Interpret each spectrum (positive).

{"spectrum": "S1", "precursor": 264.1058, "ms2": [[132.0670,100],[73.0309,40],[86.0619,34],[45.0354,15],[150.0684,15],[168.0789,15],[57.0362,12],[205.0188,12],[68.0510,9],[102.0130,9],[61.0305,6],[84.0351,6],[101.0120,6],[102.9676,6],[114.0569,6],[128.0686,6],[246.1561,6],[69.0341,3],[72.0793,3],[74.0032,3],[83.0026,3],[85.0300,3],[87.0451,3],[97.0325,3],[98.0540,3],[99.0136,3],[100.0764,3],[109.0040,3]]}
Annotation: Precursor loses C5H8O4 to 132.0670. Fragments with one fitting formula: 114.0569 C5H8NO2+, 86.0619 C4H8NO+, 68.0510 C4H6N+, 45.0354 C2H5O+. Eluted at 375 s.

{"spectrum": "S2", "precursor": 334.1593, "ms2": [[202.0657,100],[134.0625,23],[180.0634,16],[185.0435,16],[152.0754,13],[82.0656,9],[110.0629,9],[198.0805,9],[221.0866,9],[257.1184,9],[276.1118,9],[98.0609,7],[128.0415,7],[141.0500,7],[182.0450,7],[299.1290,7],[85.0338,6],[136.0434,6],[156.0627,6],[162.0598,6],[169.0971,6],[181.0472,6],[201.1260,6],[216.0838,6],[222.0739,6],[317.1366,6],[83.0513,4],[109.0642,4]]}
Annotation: Candidate ion formulas, none certain: C14H28N3O2S2+, score 0.19. Eluted at 375 s.

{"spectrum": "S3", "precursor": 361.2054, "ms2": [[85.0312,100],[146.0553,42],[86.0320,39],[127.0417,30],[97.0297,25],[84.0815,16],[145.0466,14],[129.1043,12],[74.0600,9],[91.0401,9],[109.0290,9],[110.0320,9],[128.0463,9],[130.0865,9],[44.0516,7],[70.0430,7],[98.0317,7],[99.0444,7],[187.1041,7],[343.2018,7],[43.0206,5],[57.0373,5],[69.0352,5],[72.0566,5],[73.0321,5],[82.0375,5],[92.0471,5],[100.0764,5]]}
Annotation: Tentative composition C15H29N4O6+. The call may need more than this one scan. Some main peaks are unassigned, so the spectrum may be mixed. Eluted at 375 s.

{"spectrum": "S4", "precursor": 560.2160, "ms2": [[204.0883,100,"C8H14NO5+"],[415.0865,27],[138.0586,17],[222.0991,17,"C8H16NO6+"],[168.0698,13],[186.0791,13,"C8H12NO4+"],[126.0584,9],[259.1617,9],[308.9840,9],[366.1490,9],[380.1197,9,"C14H22NO11+"],[416.1952,9,"C19H30NO9+"],[542.2068,9],[172.0758,4,"C11H10NO+"],[189.1317,4],[246.1605,4],[260.0198,4],[270.1826,4],[276.1492,4],[307.1785,4,"C14H27O7+"],[326.9918,4],[327.1214,4],[354.1329,4],[356.2091,4,"C18H30NO6+"],[357.1300,4],[369.0696,4,"C12H17O13+"],[371.2189,4],[377.1638,4,"C20H25O7+"]]}
Annotation: Tentative composition C21H38NO16+. Likely class: Organooxygen compounds. Confidence 0.69. Eluted at 375 s.
Possible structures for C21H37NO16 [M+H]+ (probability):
  COCC1OC(OCC2OC(O)C(O)C(O)C2O)C(OC2OC(CO)C(O)C(O)C2NC(C)=O)C(O)C1O 8%
  COC1C(O)C(CO)OC(OCC2OC(O)C(O)C(O)C2O)C1OC1OC(CO)C(O)C(O)C1NC(C)=O 8%
  COC1OC(COC2OC(CO)C(O)C(O)C2OC2OC(CO)C(O)C(O)C2NC(C)=O)C(O)C(O)C1O 7%
  COC1C(COC2OC(CO)C(O)C(O)C2OC2OC(CO)C(O)C(O)C2NC(C)=O)OC(O)C(O)C1O 6%
  COC1C(O)C(OC2C(CO)OC(O)C(O)C2O)OC(CO)C1OC1OC(CO)C(O)C(O)C1NC(C)=O 6%
  none of these 65%

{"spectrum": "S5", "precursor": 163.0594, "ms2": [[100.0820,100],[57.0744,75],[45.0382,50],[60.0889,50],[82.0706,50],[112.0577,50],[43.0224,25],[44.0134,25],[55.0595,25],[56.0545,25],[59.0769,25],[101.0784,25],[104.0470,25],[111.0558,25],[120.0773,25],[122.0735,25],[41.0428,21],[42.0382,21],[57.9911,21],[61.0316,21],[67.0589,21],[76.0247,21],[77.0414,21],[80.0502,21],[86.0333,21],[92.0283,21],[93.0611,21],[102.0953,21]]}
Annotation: Tentative composition C6H11O5+. This ion alone may not settle the call. Some main peaks are unassigned, so the spectrum may be mixed. Eluted at 376 s.

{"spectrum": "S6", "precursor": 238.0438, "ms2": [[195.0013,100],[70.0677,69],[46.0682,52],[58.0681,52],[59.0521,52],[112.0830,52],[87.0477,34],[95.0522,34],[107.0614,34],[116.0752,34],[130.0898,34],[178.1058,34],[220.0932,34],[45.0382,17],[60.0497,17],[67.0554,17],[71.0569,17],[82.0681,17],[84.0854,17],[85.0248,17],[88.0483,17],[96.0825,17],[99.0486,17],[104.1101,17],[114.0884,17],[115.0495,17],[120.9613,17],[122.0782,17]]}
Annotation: Not annotated. Eluted at 376 s.

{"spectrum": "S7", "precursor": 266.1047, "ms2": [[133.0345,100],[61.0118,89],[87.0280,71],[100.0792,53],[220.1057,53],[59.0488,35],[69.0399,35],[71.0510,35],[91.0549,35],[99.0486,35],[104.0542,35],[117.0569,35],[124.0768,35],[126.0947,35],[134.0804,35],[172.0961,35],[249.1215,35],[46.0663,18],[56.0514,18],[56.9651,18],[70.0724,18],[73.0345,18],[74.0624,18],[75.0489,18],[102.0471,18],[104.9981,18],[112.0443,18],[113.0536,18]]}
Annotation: Precursor loses C6H10O5 to 104.0542. Fragments with one fitting formula: 71.0510 C4H7O+, 59.0488 C3H7O+, 56.0514 C3H6N+, 46.0663 C2H8N+. Eluted at 376 s.

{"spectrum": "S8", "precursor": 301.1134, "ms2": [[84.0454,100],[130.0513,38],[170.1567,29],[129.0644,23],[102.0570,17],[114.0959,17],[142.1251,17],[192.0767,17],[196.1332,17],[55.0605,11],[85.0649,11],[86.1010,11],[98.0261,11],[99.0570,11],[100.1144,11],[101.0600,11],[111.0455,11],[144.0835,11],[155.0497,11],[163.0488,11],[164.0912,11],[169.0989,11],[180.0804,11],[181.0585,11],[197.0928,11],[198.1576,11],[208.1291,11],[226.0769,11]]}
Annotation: Fragments with one fitting formula: 102.0570 C4H8NO2+, 100.1144 C6H14N+, 99.0570 C4H7N2O+, 84.0454 C4H6NO+. Candidate ion formulas, none certain: C11H17N4O6+, score 0.27. Eluted at 376 s.

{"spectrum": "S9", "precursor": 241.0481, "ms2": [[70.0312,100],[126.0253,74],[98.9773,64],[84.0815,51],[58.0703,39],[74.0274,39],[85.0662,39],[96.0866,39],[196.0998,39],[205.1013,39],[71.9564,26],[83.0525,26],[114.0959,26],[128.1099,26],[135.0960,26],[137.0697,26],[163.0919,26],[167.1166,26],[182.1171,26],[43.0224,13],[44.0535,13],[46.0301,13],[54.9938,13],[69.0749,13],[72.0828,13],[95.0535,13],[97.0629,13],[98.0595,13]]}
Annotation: Fragments with one fitting formula: 84.0815 C5H10N+. Eluted at 376 s.

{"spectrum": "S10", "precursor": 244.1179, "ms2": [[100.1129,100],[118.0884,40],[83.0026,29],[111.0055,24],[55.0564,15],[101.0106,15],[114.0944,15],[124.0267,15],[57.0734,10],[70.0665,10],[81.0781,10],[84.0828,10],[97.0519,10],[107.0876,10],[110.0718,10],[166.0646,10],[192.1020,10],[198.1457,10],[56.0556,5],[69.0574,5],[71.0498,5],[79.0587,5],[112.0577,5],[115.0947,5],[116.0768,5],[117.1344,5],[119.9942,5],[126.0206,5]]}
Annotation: Fragments with one fitting formula: 118.0884 C5H12NO2+, 107.0876 C8H11+, 100.1129 C6H14N+, 84.0828 C5H10N+, 70.0665 C4H8N+. Candidate ion formulas, none certain: C11H18NO5+, score 0.40. Eluted at 376 s.

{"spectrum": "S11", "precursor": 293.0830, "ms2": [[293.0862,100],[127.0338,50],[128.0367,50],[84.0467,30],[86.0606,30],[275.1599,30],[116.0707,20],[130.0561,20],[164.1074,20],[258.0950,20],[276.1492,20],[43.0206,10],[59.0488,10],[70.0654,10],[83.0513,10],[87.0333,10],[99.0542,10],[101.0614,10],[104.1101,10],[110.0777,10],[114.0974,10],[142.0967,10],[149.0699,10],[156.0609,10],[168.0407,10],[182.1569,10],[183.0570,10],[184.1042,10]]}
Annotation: Fragments with one fitting formula: 116.0707 C5H10NO2+, 86.0606 C4H8NO+, 83.0513 C5H7O+, 70.0654 C4H8N+, 59.0488 C3H7O+. Eluted at 377 s.

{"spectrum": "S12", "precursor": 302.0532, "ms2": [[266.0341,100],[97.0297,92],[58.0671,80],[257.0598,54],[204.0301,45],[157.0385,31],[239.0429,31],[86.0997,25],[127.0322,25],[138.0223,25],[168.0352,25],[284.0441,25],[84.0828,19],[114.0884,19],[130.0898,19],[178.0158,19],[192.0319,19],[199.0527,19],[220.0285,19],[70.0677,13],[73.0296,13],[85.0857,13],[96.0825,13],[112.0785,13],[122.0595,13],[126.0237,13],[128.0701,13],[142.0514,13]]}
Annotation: Precursor loses H2O to 284.0441, 2 H2O to 266.0341, C6H8O6 to 126.0237. Fragments with one fitting formula: 96.0825 C6H10N+, 84.0828 C5H10N+, 73.0296 C3H5O2+, 58.0671 C3H8N+. Candidate ion formulas, none certain: C10H13N3O6P+, score 0.48. Eluted at 377 s.

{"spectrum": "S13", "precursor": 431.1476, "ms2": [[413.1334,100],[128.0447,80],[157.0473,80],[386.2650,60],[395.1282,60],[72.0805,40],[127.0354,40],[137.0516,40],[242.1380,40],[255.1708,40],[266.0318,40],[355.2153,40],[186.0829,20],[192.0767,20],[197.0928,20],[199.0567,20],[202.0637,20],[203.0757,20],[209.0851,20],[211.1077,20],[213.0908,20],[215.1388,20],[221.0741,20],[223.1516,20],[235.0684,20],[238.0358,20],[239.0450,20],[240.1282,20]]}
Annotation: Precursor loses 2 H2O to 395.1282. Fragments with one fitting formula: 72.0805 C4H10N+. Eluted at 377 s.

{"spectrum": "S14", "precursor": 574.0929, "ms2": [[136.0630,100],[428.0321,89],[348.0636,36],[97.0283,18,"C5H5O2+"],[232.0853,17],[524.0504,12],[574.0880,9],[542.0629,6],[444.0857,2]]}
Annotation: Likely formula C16H25N5O14P2 ([M+H]+, ion C16H26N5O14P2+). Likely class: Purine nucleotides. Confidence 0.94. Eluted at 377 s.
Possible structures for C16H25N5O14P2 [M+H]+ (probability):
  CC1OC(OP(=O)(O)OP(=O)(O)OCC2OC(n3cnc4c(N)ncnc43)C(O)C2O)C(O)C(O)C1O 17%
  CC(OP(=O)(OCC1OC(n2cnc3c(N)ncnc32)C(O)C1O)OP(=O)(O)O)C(O)C(O)C(O)C=O 4%
  none of these 79%

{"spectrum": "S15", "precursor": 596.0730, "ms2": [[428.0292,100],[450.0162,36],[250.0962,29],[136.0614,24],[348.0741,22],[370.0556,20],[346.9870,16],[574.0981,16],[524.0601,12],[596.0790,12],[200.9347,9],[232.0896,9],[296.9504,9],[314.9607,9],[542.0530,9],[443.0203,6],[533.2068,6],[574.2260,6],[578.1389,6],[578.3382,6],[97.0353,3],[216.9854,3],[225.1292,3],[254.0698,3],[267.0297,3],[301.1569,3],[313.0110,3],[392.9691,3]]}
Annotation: Tentatively COC1OC(COP(=O)(O)OP(=O)(O)OCC2OC(n3cnc4c(N)ncnc43)C(O)C2O)C(O)C1O or a related isomer (C16H25N5O14P2, [M+Na]+). Likely class: Purine nucleotides. This ion alone may not settle the call. Confidence 0.52. Eluted at 377 s.

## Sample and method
Source: Haliotis discus hannai
Instrument: ABI Sciex 5600 TripleTOF
Sample: material: hepatopancreas; treatment: 31 °C acute heat for 3 hours; method: positive ion mode, HILIC; acclimation: 30 °C for 62 days; chromatography: HILIC; Acquity UPLC BEH Amide (100 x 2.1mm, 1.7µm); heat exposure: group H exposure to 31°C for 3hours
Study: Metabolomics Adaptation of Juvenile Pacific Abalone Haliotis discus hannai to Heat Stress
